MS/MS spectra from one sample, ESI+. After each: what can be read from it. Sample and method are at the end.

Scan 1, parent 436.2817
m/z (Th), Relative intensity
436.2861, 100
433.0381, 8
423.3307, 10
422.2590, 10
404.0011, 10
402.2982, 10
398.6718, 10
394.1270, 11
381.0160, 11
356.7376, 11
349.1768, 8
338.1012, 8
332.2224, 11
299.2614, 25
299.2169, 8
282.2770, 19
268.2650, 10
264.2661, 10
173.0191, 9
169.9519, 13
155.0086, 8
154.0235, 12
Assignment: Tentative composition C21H43NO6P+. This scan alone may not settle the call. RT 5.7 min.

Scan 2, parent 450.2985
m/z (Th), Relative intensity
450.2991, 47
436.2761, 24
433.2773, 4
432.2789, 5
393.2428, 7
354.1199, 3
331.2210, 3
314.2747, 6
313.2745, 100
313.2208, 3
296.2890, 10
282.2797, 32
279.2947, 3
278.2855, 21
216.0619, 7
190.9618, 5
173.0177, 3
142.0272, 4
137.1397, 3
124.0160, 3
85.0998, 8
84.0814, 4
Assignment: A weak lead: LPE O-17:2, C22H44NO6P, [M+H]+. This scan alone may not settle the call. Confidence 0.67. RT 5.9 min.
Annotated peaks: 142.0272: C2H9NO4P+; 216.0619: C5H15NO6P+; 278.2855: C19H36N+; 282.2797: C18H36NO+; 313.2745: C19H37O3+; 450.2991: C22H45NO6P+ (precursor)

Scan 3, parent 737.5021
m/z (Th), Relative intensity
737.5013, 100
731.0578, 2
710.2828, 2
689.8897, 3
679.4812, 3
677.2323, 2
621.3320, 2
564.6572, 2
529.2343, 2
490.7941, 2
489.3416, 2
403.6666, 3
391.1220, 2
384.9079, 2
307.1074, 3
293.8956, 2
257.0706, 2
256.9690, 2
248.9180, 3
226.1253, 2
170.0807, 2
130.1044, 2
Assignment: Tentative composition C36H74NaO13+. This ion alone may not settle the call. RT 5.4 min.

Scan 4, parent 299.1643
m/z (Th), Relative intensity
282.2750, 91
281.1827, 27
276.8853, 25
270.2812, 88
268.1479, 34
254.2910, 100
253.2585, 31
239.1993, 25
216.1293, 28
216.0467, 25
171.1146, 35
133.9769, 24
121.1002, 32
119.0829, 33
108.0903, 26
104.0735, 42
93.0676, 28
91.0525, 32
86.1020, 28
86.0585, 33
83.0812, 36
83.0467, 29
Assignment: Tentative composition C19H23O3+. Some main peaks are unassigned, so the spectrum may be mixed. RT 5.8 min.

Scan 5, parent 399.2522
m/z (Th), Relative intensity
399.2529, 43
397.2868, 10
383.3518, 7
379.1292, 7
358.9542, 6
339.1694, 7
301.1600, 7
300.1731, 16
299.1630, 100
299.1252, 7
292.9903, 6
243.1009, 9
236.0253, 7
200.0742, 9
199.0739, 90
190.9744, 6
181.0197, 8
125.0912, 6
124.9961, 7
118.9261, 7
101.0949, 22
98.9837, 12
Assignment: [M+H]+ of C18H39O7P; probably Tri(butoxyethyl)phosphate, CCCCOCCOP(=O)(OCCOCCCC)OCCOCCCC or a near isomer. Likely class: Organic phosphoric acids and derivatives. Confidence 0.88. RT 5.9 min.
Annotated peaks: 98.9837: H4O4P+; 101.0949: C6H13O+; 243.1009: C8H20O6P+; 299.1252: C11H24O7P+; 299.1630: C12H28O6P+; 399.2529: C18H40O7P+ (precursor)
Possible structures for C18H39O7P [M+H]+ (probability): Tri(butoxyethyl)phosphate, CCCCOCCOP(=O)(OCCOCCCC)OCCOCCCC: 0.54; tris[1-(2-methylpropoxy)ethyl] phosphate, CC(C)COC(C)OP(=O)(OC(C)OCC(C)C)OC(C)OCC(C)C: 0.14; other: 0.32

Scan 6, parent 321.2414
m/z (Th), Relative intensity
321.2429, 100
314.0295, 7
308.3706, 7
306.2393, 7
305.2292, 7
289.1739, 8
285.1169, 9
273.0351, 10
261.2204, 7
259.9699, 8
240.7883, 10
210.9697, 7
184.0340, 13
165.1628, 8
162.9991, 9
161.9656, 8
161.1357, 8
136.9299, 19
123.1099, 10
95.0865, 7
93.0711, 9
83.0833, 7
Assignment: Tentative composition C20H33O3+. This scan alone may not settle the call. RT 6.0 min.

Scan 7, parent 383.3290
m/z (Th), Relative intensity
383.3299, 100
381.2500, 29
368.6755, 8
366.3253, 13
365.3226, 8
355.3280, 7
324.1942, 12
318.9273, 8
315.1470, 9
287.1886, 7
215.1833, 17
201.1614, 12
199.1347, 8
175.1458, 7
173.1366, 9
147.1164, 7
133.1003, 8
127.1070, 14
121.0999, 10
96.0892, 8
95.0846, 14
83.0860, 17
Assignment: Composition C27H43O+; not identified further. This scan alone may not settle the call. RT 5.3 min.

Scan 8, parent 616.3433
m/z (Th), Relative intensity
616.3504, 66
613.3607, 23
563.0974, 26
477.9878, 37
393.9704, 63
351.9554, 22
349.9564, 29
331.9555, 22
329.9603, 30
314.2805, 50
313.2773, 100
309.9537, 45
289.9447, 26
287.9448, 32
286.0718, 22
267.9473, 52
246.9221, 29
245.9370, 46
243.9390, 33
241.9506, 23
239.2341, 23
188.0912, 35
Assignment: Tentative composition C27H55NO12P+. This scan alone may not settle the call. Some main peaks are unassigned, so the spectrum may be mixed. RT 5.5 min.

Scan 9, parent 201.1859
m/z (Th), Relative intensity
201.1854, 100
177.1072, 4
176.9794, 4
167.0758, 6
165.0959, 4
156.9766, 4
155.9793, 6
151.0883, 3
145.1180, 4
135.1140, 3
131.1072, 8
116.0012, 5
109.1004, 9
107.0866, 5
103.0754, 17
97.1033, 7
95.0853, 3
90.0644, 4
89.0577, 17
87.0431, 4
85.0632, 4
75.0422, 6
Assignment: Tentative composition C12H25O2+. RT 6.1 min.

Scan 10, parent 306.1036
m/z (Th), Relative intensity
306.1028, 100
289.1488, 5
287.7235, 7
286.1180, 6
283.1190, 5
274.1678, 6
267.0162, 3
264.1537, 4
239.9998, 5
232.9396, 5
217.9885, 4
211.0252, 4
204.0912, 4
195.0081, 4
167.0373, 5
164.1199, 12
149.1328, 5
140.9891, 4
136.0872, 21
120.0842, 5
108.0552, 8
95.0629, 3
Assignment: Tentatively CCN(CC)c1nc(C)cc(OP(=S)(OC)OC)n1 (C11H20N3O3PS, [M+H]+). RT 5.5 min.

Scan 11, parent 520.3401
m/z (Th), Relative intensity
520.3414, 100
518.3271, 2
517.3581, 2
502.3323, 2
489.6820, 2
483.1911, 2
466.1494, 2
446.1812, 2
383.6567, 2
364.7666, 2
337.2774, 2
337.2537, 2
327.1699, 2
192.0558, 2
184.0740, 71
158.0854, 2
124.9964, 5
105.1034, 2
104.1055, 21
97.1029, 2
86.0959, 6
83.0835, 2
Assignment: A weak lead: LPC 18:2, C26H50NO7P, [M+H]+. Confidence 0.63. RT 5.9 min.
Annotated peaks: 86.0959: C5H12N+; 184.0740: C5H15NO4P+; 520.3414: C26H51NO7P+ (precursor)

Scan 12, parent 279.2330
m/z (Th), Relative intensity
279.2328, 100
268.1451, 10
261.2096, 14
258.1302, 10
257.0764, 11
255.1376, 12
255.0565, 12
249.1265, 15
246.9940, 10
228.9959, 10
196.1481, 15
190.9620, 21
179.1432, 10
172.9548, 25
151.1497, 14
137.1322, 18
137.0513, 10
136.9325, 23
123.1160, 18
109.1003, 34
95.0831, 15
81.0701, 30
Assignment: Tentative composition C18H31O2+. RT 5.6 min.

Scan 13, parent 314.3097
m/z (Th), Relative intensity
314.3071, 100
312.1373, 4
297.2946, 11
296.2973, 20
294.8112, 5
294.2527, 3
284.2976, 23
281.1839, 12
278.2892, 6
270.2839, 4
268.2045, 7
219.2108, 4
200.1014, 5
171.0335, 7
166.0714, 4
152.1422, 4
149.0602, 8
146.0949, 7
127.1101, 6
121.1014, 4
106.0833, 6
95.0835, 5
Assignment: Mass differences fit H2O to 296.2973, CH2O to 284.2976, 2 H2O to 278.2892. No confident formula. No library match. RT 6.0 min.

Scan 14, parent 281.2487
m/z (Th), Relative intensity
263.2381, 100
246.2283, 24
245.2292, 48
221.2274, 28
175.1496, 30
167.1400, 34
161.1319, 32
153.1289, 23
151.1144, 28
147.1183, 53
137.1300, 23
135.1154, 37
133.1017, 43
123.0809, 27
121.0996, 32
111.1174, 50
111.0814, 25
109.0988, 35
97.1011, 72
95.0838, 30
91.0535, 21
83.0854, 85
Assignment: Composition C18H33O2+; not identified further. This scan alone may not settle the call. RT 6.0 min.

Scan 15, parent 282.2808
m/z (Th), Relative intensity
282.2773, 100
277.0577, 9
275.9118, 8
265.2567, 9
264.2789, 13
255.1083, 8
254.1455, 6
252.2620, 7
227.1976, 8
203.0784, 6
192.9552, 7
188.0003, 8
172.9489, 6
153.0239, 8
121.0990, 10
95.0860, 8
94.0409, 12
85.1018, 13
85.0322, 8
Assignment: Tentative composition C18H36NO+. This scan alone may not settle the call. RT 5.4 min.

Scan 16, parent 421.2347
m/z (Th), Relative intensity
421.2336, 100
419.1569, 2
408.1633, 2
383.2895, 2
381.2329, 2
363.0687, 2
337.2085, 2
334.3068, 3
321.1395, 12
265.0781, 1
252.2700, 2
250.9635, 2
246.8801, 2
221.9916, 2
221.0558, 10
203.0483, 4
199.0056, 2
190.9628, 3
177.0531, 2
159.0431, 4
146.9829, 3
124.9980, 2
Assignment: Composition C18H39NaO7P+; not identified further. RT 5.9 min.

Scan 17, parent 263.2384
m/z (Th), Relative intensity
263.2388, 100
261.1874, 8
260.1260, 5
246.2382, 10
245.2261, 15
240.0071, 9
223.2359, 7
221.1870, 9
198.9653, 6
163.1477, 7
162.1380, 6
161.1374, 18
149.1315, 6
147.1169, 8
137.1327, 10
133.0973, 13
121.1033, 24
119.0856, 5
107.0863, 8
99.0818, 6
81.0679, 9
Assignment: Composition C18H31O+; not identified further. RT 6.0 min.

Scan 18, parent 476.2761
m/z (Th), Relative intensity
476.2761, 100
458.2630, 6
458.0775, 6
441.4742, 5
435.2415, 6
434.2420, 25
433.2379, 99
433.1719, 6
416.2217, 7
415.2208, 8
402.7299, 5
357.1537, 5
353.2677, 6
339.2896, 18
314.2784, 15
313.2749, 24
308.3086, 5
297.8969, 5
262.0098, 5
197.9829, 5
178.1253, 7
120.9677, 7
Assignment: Composition C21H44NNaO7P+; not identified further. RT 5.9 min.

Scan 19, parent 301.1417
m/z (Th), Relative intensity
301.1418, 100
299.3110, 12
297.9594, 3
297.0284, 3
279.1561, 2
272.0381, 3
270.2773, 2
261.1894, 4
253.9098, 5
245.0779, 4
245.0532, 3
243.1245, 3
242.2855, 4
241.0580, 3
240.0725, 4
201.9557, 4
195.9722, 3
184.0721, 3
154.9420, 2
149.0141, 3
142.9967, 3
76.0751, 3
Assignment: Tentative composition C16H22NaO4+. This scan alone may not settle the call. RT 6.1 min.

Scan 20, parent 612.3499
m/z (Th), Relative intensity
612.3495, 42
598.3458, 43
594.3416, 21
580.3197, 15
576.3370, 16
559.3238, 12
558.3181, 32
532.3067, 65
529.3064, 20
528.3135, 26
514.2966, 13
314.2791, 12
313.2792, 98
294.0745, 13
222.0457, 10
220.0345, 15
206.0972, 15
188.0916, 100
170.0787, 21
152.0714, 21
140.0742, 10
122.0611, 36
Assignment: Mass differences fit H2O to 594.3416, 3 H2O to 558.3181. Low-mass fragments fit 152.0714 C8H10NO2+, 122.0611 C7H8NO+. No confident formula. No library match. RT 5.7 min.

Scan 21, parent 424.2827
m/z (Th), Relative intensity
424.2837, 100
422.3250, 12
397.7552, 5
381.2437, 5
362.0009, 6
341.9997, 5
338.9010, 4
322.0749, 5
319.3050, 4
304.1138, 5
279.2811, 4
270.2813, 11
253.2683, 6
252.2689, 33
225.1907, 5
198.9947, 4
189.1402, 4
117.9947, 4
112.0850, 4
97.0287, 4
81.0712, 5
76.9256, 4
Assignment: Tentative composition C20H43NO6P+. This scan alone may not settle the call. RT 5.8 min.

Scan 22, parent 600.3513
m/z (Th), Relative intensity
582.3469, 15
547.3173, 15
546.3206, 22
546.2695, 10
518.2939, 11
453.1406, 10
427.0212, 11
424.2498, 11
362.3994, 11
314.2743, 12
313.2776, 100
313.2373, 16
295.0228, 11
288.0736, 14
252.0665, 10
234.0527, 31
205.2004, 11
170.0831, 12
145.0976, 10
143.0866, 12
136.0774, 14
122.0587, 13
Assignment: Mass differences fit 3 H2O to 546.3206. Low-mass fragments fit 143.0866 C11H11+. No confident formula. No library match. RT 5.7 min.

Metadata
Species: Homo sapiens
Instrument: impact
Sample metadata: extract: ethanol-water (9:1); material: feces; method: C18 reverse phase, ESI positive, Maxis Impact HD; time: day 18; clinical group: healthy
Data set: Malawi Legume Study
Keywords: Stool, metabolomics
Accession: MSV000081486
